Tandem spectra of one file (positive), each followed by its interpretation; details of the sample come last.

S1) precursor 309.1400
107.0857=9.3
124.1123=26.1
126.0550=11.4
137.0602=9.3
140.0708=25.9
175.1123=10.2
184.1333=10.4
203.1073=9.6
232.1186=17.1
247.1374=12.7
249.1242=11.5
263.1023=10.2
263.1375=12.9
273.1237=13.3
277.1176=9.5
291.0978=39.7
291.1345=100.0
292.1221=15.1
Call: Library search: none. Formula: undetermined. By mass alone: 140.0708 C7H10NO2+, 126.0550 C6H8NO2+, 124.1123 C8H14N+, 107.0857 C8H11+. Observed at 1.9 min.

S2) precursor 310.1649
83.0495=1.0 "C5H7O+"
87.0443=3.5 "C4H7O2+"
98.0602=1.1 "C5H8NO+"
99.0442=2.3 "C5H7O2+"
101.0601=2.0 "C5H9O2+"
111.0442=2.1 "C6H7O2+"
124.1122=1.2 "C8H14N+"
127.0392=3.3 "C6H7O3+"
131.0705=2.3 "C6H11O3+"
192.1387=4.7 "C12H18NO+"
264.1325=1.1
265.1180=2.6
292.0826=2.3
292.1216=4.6
292.1586=1.4
292.1919=1.6
293.1142=6.9
310.1651=100.0 "C16H24NO5+ (precursor)"
Call: Ion formula C16H24NO5+; adduct and structure open. Another ion of the same compound would help confirm this. Confidence 0.91. Observed at 1.9 min.

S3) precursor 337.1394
95.0491=2.2 "C6H7O+"
99.0442=3.9 "C5H7O2+"
138.0912=1.8 "C8H12NO+"
150.0553=2.0 "C8H8NO2+"
157.1014=1.8 "C12H13+"
168.0661=3.3 "C8H10NO3+"
273.1218=3.9 "C12H19NO6+•"
274.1075=1.8 "C15H16NO4+ (CH5NO2 lost)"
275.1393=2.0 "C15H19N2O3+ (CH2O3 lost)"
291.0971=3.7
291.1342=6.0 "C15H19N2O4+ (CH2O2 lost)"
301.1176=5.7
305.1118=2.2
319.0916=8.6
319.1296=27.1 "C16H19N2O5+ (H2O lost)"
319.1658=6.5
320.1164=5.0
337.1404=100.0 "C16H21N2O6+ (precursor)"
Call: Ion C16H21N2O6+, likely [M+H]+ of C16H20N2O6; structure open. Confidence 0.75. Observed at 1.9 min.

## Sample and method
Source given for the study: environmental samples
Acquired on: Q Exactive
Setting: coral reef, Moorea
Extract: solid-phase extraction (PPL)
Material: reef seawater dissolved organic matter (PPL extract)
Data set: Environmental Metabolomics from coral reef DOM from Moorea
